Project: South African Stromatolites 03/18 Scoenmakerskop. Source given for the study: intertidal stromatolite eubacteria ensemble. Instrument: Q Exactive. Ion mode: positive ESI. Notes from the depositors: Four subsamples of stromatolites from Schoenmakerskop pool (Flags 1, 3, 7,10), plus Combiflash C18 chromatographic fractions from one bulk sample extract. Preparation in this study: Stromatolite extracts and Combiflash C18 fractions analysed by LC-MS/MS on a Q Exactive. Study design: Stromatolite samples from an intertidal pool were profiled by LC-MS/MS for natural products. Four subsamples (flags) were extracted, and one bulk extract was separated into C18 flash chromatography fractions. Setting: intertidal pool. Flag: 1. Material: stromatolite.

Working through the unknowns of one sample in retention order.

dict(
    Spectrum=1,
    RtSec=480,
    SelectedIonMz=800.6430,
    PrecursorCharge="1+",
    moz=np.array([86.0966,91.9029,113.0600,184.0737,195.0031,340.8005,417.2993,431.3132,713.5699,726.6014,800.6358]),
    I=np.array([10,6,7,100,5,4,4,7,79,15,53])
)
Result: Low-mass fragments fit 113.0600 C6H9O2+, 86.0966 C5H12N+.

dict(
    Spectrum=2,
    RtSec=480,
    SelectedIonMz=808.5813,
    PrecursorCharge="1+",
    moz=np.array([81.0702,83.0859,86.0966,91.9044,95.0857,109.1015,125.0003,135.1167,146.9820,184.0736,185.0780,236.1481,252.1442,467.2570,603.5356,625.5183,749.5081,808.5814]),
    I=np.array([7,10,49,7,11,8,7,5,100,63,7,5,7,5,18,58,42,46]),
    annotation=["C6H9+","C6H11+","C5H12N+","","C7H11+","C8H13+","","C10H15+","C2H5NaO4P+","","","","","","","","C41H75NaO8P+ (loss of C3H9N)","C44H84NNaO8P+ (precursor)"]
)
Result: C44H84NNaO8P+; most likely C44H84NO8P as [M+Na]+. No structure assigned. Estimated probability 0.71.

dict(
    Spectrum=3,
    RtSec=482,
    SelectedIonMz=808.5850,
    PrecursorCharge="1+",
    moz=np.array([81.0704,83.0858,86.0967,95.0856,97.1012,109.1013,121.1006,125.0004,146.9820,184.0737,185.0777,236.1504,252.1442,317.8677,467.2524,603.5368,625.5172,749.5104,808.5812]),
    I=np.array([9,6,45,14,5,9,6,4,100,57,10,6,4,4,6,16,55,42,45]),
    annotation=["C6H9+","C6H11+","C5H12N+","C7H11+","C7H13+","C8H13+","C9H13+","","C2H5NaO4P+","","","C10H22NO5+","","","C23H41NaO6P+","C39H71O4+","","C41H75NaO8P+ (loss of C3H9N)","C44H84NNaO8P+ (precursor)"]
)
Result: C44H84NNaO8P+; most likely C44H84NO8P as [M+Na]+. No structure assigned. Estimated probability 0.71.

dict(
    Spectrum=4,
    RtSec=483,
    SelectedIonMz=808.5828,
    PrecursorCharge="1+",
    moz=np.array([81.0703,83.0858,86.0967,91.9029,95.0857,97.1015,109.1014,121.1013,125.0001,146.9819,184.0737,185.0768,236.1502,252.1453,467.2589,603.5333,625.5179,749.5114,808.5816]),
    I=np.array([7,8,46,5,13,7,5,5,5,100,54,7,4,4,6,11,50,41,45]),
    annotation=["C6H9+","C6H11+","C5H12N+","","C7H11+","C7H13+","C8H13+","C9H13+","","C2H5NaO4P+","","","C10H22NO5+","","","","","C41H75NaO8P+ (loss of C3H9N)","C44H84NNaO8P+ (precursor)"]
)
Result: C44H84NNaO8P+; most likely C44H84NO8P as [M+Na]+. No structure assigned. Estimated probability 0.72.

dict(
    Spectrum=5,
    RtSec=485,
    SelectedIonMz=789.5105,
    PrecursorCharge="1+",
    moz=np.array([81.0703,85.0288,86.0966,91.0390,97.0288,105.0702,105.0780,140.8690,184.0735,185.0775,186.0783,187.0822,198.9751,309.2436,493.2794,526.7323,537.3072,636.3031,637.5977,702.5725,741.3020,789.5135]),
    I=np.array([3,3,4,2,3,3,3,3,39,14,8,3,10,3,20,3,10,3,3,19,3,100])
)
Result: Low-mass fragments fit 105.0702 C8H9+, 97.0288 C5H5O2+, 91.0390 C3H7O3+, 86.0966 C5H12N+, 85.0288 C4H5O2+, 81.0703 C6H9+.

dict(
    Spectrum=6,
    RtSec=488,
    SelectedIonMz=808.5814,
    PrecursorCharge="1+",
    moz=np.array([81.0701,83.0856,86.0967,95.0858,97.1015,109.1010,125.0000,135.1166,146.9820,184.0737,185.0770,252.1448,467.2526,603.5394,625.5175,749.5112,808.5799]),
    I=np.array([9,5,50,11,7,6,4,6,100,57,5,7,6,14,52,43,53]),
    annotation=["C6H9+","C6H11+","C5H12N+","C7H11+","C7H13+","C8H13+","","C10H15+","C2H5NaO4P+","","","","C23H41NaO6P+","C42H69NO+•","","C41H75NaO8P+ (loss of C3H9N)","C44H84NNaO8P+ (precursor)"]
)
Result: C44H84NNaO8P+; most likely C44H84NO8P as [M+Na]+. No structure assigned. Likely class: Glycerophospholipids. Estimated probability 0.71.

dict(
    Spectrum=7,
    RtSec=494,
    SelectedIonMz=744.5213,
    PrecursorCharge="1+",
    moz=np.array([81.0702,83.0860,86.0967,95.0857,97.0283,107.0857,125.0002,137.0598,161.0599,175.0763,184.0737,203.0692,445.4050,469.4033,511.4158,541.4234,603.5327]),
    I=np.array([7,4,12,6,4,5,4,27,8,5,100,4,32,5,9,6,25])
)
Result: Candidate ion formulas, none certain: C40H75NO9P+ (score 0.16, explains 91%). Low-mass fragments fit 107.0857 C8H11+, 95.0857 C7H11+, 86.0967 C5H12N+, 81.0702 C6H9+.

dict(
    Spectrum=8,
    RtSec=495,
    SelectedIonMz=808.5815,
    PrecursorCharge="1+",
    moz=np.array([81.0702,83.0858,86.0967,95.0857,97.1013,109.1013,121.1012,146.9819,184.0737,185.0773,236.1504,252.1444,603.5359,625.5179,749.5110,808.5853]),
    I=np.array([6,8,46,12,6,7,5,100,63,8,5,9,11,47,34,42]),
    annotation=["C6H9+","C6H11+","C5H12N+","C7H11+","C7H13+","C8H13+","C9H13+","C2H5NaO4P+","","","C10H22NO5+","","","","C41H75NaO8P+ (loss of C3H9N)","C44H84NNaO8P+ (precursor)"]
)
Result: C44H84NNaO8P+; most likely C44H84NO8P as [M+Na]+. No structure assigned. Estimated probability 0.71.

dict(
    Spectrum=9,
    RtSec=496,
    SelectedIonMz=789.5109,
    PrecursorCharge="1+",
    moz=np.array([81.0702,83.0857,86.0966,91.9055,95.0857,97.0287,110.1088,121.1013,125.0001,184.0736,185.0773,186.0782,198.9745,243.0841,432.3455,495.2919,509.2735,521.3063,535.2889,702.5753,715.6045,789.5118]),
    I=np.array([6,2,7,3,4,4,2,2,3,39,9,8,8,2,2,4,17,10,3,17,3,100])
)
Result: Low-mass fragments fit 121.1013 C9H13+, 97.0287 C5H5O2+, 95.0857 C7H11+, 86.0966 C5H12N+, 83.0857 C6H11+, 81.0702 C6H9+.

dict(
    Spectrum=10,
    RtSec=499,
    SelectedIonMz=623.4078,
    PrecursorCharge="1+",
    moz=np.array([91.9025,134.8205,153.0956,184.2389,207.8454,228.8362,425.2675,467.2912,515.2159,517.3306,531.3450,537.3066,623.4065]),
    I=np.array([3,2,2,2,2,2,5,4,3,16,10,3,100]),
    annotation=["","","","","","","","C31H40NaO2+ (loss of C9H16O2)","","","","","C40H56NaO4+ (precursor)"]
)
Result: C40H56NaO4+; most likely C40H56O4 as [M+Na]+. No structure assigned. This ion alone may not settle the call. Estimated probability 0.79.

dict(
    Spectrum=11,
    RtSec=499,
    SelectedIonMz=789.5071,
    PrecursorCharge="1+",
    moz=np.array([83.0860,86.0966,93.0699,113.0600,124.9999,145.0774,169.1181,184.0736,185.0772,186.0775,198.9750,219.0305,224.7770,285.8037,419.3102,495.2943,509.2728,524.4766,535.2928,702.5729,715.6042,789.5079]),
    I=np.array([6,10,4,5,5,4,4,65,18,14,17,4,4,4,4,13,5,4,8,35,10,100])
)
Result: Low-mass fragments fit 113.0600 C6H9O2+, 93.0699 C7H9+, 86.0966 C5H12N+, 83.0860 C6H11+.

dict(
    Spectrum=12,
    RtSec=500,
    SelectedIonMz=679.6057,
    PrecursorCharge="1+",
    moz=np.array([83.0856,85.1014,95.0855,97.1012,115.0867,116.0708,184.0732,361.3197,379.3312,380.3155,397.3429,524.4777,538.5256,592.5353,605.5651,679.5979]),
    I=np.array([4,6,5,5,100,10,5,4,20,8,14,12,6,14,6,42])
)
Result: Low-mass fragments fit 116.0708 C5H10NO2+, 115.0867 C5H11N2O+, 85.1014 C6H13+.

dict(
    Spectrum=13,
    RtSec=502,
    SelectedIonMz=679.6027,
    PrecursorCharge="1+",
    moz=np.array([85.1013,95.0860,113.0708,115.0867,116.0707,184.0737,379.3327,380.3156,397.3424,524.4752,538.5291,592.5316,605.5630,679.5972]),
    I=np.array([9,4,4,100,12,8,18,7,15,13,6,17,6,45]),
    annotation=["C6H13+","C7H11+","C5H9N2O+","C5H11N2O+","C5H10NO2+","","C23H43N2O2+","C23H42NO3+","C23H45N2O3+","","","C37H70NO4+ (loss of C4H9NO)","C38H73N2O3+ (loss of C3H6O2)","C41H79N2O5+ (precursor)"]
)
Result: C41H79N2O5+; most likely C41H78N2O5 as [M+H]+. No structure assigned. This scan alone may not settle the call. Estimated probability 0.71.
Ranked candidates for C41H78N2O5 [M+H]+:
- CCCCCCCCC=CCCCCCCCC(=O)OC(CCCCCCCCCCCCCCC)CC(=O)NC(CCCN)C(=O)O (in silico) (0.06)
- CCCCCCCCC=CCCCCCCCC(=O)OC(CCCCCCCCC)CCCCCCCC(=O)NC(CCCN)C(=O)O (0.06)
- other (0.88)

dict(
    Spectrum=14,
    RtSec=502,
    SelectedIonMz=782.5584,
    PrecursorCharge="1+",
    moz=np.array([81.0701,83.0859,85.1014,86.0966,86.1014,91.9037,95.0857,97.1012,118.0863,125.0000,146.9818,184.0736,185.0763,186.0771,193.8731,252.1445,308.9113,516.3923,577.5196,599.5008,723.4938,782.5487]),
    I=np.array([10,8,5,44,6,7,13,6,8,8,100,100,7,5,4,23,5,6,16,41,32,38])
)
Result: Low-mass fragments fit 118.0863 C5H12NO2+, 97.1012 C7H13+, 95.0857 C7H11+, 86.0966 C5H12N+, 85.1014 C6H13+, 83.0859 C6H11+, 81.0701 C6H9+.

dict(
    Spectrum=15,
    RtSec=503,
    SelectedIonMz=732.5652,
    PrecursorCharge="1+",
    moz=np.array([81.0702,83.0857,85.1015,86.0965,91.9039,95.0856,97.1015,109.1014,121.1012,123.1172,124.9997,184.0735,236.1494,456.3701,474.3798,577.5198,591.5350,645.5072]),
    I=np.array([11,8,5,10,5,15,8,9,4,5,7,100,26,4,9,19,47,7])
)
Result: Low-mass fragments fit 109.1014 C8H13+, 97.1015 C7H13+, 95.0856 C7H11+, 86.0965 C5H12N+, 85.1015 C6H13+, 83.0857 C6H11+, 81.0702 C6H9+.
